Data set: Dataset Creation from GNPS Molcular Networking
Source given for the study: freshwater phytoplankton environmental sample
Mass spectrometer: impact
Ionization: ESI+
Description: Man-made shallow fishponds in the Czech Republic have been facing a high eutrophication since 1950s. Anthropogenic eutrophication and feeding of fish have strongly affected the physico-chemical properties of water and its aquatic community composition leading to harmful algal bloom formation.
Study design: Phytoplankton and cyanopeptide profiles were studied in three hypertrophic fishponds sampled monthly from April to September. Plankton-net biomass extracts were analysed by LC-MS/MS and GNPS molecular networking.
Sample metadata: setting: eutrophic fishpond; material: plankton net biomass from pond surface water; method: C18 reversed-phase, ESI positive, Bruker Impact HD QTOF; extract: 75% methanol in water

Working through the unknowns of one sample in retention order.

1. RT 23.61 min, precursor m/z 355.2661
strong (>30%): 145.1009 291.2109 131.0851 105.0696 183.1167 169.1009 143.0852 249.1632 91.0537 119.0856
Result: Tentative composition C24H35O2+. Confidence 0.55.
Peak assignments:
291.2109 C22H27+
183.1167 C14H15+
169.1009 C13H13+
145.1009 C11H13+
143.0852 C11H11+
131.0851 C10H11+
119.0856 C9H11+
105.0696 C8H9+
91.0537 C7H7+

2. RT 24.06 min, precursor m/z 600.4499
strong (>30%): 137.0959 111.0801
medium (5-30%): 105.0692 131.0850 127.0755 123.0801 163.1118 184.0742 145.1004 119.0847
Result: Tentative formulas, best first: C33H62NO8+, score 0.51. Under C33H62NO8+: fragment formulas: 163.1118 C11H15O+, 145.1004 C11H13+, 137.0959 C9H13O+, 131.0850 C10H11+, 127.0755 C7H11O2+, 123.0801 C8H11O+, 119.0847 C9H11+, 111.0801 C7H11O+, 105.0692 C8H9+.

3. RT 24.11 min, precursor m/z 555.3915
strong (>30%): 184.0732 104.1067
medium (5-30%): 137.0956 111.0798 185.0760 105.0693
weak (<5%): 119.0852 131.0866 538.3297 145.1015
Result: Low-mass fragments fit 105.0693 C8H9+, 104.1067 C5H14NO+.

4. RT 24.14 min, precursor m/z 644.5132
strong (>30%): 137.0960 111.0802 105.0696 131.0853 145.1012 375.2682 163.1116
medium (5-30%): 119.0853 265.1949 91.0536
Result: Tentative formulas, best first: C36H70NO8+, score 0.56. Under C36H70NO8+: assigned ions: 265.1949 C20H25+, 163.1116 C11H15O+, 145.1012 C11H13+, 137.0960 C9H13O+, 131.0853 C10H11+, 119.0853 C9H11+, 111.0802 C7H11O+, 105.0696 C8H9+, 91.0536 C7H7+.

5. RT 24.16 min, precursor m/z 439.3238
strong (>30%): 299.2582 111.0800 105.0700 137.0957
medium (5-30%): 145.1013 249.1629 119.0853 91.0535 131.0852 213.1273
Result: Tentative composition C29H43O3+. Confidence 0.55.
Peak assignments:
299.2582 C18H35O3+
249.1629 C19H21+
213.1273 C15H17O+
145.1013 C11H13+
137.0957 C9H13O+
131.0852 C10H11+
119.0853 C9H11+
111.0800 C7H11O+
105.0700 C8H9+
91.0535 C7H7+

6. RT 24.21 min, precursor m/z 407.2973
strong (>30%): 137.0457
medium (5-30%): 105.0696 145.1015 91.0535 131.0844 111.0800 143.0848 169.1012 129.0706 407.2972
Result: Low-mass fragments fit 169.1012 C13H13+, 145.1015 C11H13+, 143.0848 C11H11+, 129.0706 C10H9+, 105.0696 C8H9+, 91.0535 C7H7+.

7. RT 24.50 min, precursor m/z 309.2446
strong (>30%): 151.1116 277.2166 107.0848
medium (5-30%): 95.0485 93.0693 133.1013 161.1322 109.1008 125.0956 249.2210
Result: Likely the lipid FA 18:3;O methyl ester (C19H32O3, [M+H]+). Confidence 0.73.
Peak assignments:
277.2166 C18H29O2+
249.2210 C17H29O+
161.1322 C12H17+
151.1116 C10H15O+
133.1013 C10H13+
125.0956 C8H13O+
109.1008 C8H13+
107.0848 C8H11+
95.0485 C6H7O+
93.0693 C7H9+

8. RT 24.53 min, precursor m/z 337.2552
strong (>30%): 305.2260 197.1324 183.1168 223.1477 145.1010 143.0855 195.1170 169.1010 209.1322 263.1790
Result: Neutral losses: CH4O to 305.2260. Tentative formulas, best first: C24H33O+, score 0.80. Under C24H33O+: main product ions: 305.2260 C23H29+, 263.1790 C20H23+, 223.1477 C17H19+, 209.1322 C16H17+, 197.1324 C15H17+, 195.1170 C15H15+, 183.1168 C14H15+, 169.1010 C13H13+, 145.1010 C11H13+, 143.0855 C11H11+. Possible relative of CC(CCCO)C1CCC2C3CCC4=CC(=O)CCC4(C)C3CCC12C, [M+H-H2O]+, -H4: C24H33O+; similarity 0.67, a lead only.

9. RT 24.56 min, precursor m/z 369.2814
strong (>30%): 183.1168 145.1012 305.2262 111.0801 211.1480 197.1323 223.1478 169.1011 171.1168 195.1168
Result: Tentative composition C25H37O2+. Confidence 0.70.
Peak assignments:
305.2262 C23H29+
223.1478 C17H19+
211.1480 C16H19+
197.1323 C15H17+
195.1168 C15H15+
183.1168 C14H15+
171.1168 C13H15+
169.1011 C13H13+
145.1012 C11H13+
111.0801 C7H11O+

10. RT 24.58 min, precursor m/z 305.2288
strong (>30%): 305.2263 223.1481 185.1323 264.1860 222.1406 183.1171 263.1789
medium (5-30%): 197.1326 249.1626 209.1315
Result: Neutral losses: C3H6 to 263.1789. Tentative formulas, best first: C23H29+, score 0.82. Under C23H29+: assigned ions: 263.1789 C20H23+, 249.1626 C19H21+, 223.1481 C17H19+, 209.1315 C16H17+, 197.1326 C15H17+, 185.1323 C14H17+, 183.1171 C14H15+.

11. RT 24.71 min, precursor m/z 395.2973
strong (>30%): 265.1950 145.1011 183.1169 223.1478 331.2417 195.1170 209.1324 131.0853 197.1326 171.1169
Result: Tentative composition C27H39O2+. Confidence 0.69.
Peak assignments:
331.2417 C25H31+
265.1950 C20H25+
223.1478 C17H19+
209.1324 C16H17+
197.1326 C15H17+
195.1170 C15H15+
183.1169 C14H15+
171.1169 C13H15+
145.1011 C11H13+
131.0853 C10H11+

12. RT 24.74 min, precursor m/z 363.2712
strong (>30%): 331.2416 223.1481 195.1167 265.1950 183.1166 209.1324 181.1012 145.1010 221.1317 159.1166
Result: Neutral losses: CH4O to 331.2416. Tentative formulas, best first: C26H35O+, score 0.79. Under C26H35O+: peaks explained: 331.2416 C25H31+, 265.1950 C20H25+, 223.1481 C17H19+, 221.1317 C17H17+, 209.1324 C16H17+, 195.1167 C15H15+, 183.1166 C14H15+, 181.1012 C14H13+, 159.1166 C12H15+, 145.1010 C11H13+.

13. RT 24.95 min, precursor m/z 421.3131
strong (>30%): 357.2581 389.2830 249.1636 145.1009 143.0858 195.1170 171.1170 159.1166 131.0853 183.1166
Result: Tentative composition C29H41O2+. Confidence 0.53.
Peak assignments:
389.2830 C28H37O+
357.2581 C27H33+
249.1636 C19H21+
195.1170 C15H15+
183.1166 C14H15+
171.1170 C13H15+
159.1166 C12H15+
145.1009 C11H13+
143.0858 C11H11+
131.0853 C10H11+

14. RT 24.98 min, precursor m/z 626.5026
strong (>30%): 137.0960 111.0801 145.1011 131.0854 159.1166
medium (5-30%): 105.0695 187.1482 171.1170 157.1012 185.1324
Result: Tentative formulas, best first: C36H68NO7+, score 0.62. Under C36H68NO7+: main product ions: 187.1482 C14H19+, 185.1324 C14H17+, 171.1170 C13H15+, 159.1166 C12H15+, 157.1012 C12H13+, 145.1011 C11H13+, 137.0960 C9H13O+, 131.0854 C10H11+, 111.0801 C7H11O+, 105.0695 C8H9+.

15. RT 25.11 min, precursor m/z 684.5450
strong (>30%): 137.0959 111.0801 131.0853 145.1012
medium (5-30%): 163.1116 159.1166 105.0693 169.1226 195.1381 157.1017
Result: Tentative formulas, best first: C39H74NO8+, score 0.53. Under C39H74NO8+: fragments: 195.1381 C12H19O2+, 169.1226 C10H17O2+, 163.1116 C11H15O+, 159.1166 C12H15+, 157.1017 C12H13+, 145.1012 C11H13+, 137.0959 C9H13O+, 131.0853 C10H11+, 111.0801 C7H11O+, 105.0693 C8H9+.

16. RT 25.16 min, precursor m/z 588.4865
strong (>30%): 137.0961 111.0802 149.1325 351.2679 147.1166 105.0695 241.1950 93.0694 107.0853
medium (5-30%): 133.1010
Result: Tentative formulas, best first: C33H66NO7+, score 0.73. Under C33H66NO7+: peaks explained: 241.1950 C18H25+, 149.1325 C11H17+, 147.1166 C11H15+, 137.0961 C9H13O+, 133.1010 C10H13+, 111.0802 C7H11O+, 107.0853 C8H11+, 105.0695 C8H9+, 93.0694 C7H9+.

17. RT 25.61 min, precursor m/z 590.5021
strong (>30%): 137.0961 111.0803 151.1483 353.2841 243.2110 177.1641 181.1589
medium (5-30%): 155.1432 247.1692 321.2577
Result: Tentative formulas, best first: C33H68NO7+, score 0.77. Under C33H68NO7+: fragments: 321.2577 C24H33+, 247.1692 C16H23O2+, 243.2110 C18H27+, 181.1589 C12H21O+, 177.1641 C13H21+, 155.1432 C10H19O+, 151.1483 C11H19+, 137.0961 C9H13O+, 111.0803 C7H11O+.

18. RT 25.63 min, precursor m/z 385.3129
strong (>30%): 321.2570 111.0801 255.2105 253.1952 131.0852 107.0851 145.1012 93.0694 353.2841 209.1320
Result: Neutral losses: CH4O to 353.2841. Tentative formulas, best first: C26H41O2+, score 0.66. Under C26H41O2+: assigned ions: 353.2841 C25H37O+, 321.2570 C24H33+, 255.2105 C19H27+, 253.1952 C19H25+, 209.1320 C16H17+, 145.1012 C11H13+, 131.0852 C10H11+, 111.0801 C7H11O+, 107.0851 C8H11+, 93.0694 C7H9+. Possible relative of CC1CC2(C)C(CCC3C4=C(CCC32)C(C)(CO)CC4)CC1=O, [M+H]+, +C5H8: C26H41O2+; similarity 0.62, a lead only.

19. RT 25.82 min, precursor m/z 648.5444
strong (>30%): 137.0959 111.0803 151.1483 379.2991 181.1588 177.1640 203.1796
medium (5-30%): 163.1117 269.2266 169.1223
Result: Low-mass fragments fit 151.1483 C11H19+.

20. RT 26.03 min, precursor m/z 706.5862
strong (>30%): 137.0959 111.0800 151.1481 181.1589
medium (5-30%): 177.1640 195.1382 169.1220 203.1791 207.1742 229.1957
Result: Tentative formulas, best first: C39H80NO9+, score 0.66. Under C39H80NO9+: assigned ions: 229.1957 C17H25+, 207.1742 C14H23O+, 203.1791 C15H23+, 195.1382 C12H19O2+, 181.1589 C12H21O+, 177.1640 C13H21+, 169.1220 C10H17O2+, 151.1481 C11H19+, 137.0959 C9H13O+, 111.0800 C7H11O+.

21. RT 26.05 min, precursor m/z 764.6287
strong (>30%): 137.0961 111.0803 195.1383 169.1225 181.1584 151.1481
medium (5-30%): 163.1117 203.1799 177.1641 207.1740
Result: Low-mass fragments fit 151.1481 C11H19+.

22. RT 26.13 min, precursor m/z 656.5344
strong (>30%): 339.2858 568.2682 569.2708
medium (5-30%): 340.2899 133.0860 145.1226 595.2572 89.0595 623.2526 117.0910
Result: Tentative composition C34H74NO10+. Some main peaks are unassigned, so the spectrum may be mixed.

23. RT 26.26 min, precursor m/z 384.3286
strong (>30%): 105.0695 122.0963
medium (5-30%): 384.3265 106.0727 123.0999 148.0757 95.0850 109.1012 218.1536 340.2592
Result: C26H42NO+; most likely C26H41NO as [M+H]+. No structure assigned. Likely class: Fatty Acyls. Confidence 0.73.
Peak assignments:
384.3265 precursor
218.1536 C14H20NO+
148.0757 C9H10NO+
122.0963 C8H12N+
109.1012 C8H13+
105.0695 C8H9+
95.0850 C7H11+

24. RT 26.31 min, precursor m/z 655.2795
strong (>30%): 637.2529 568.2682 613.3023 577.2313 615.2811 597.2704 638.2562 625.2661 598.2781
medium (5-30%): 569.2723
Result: Neutral losses: CH2O to 625.2661.

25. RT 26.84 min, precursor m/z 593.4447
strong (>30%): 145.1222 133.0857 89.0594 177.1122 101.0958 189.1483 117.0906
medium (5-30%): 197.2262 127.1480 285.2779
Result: Tentative composition C35H61O7+. Confidence 0.80.
Peak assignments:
285.2779 C18H37O2+
197.2262 C14H29+
189.1483 C10H21O3+
145.1222 C8H17O2+
127.1480 C9H19+
117.0906 C6H13O2+
101.0958 C6H13O+

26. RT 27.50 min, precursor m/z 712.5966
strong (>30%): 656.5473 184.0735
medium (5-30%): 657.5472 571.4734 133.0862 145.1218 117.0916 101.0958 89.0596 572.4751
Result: Low-mass fragments fit 133.0862 C6H13O3+, 117.0916 C6H13O2+, 89.0596 C4H9O2+.

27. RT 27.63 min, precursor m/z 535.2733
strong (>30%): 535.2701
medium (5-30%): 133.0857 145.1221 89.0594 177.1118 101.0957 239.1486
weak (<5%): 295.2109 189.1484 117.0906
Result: Low-mass fragments fit 89.0594 C4H9O2+. Tentative formulas, best first: C32H39O7+, score 0.25.

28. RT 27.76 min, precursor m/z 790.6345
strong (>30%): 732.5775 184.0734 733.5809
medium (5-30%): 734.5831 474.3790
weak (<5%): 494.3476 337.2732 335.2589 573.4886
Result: Composition C44H89NO8P+; not identified further. Some main peaks are unassigned, so the spectrum may be mixed.

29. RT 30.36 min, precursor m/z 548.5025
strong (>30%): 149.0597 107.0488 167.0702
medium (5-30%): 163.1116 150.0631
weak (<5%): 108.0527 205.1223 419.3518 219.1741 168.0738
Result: Likely Irganox 1076, CCCCCCCCCCCCCCCCCCOC(=O)CCc1cc(C(C)(C)C)c(O)c(C(C)(C)C)c1 or a close isomer (C35H62O3, [M+NH4]+). Likely class: Fatty Acyls. Confidence 0.81.
Candidates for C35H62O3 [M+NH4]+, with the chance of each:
Irganox 1076, CCCCCCCCCCCCCCCCCCOC(=O)CCc1cc(C(C)(C)C)c(O)c(C(C)(C)C)c1 (0.81)
not listed (0.19)
Peak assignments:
167.0702 C9H11O3+
163.1116 C11H15O+
149.0597 C9H9O2+
107.0488 C7H7O+
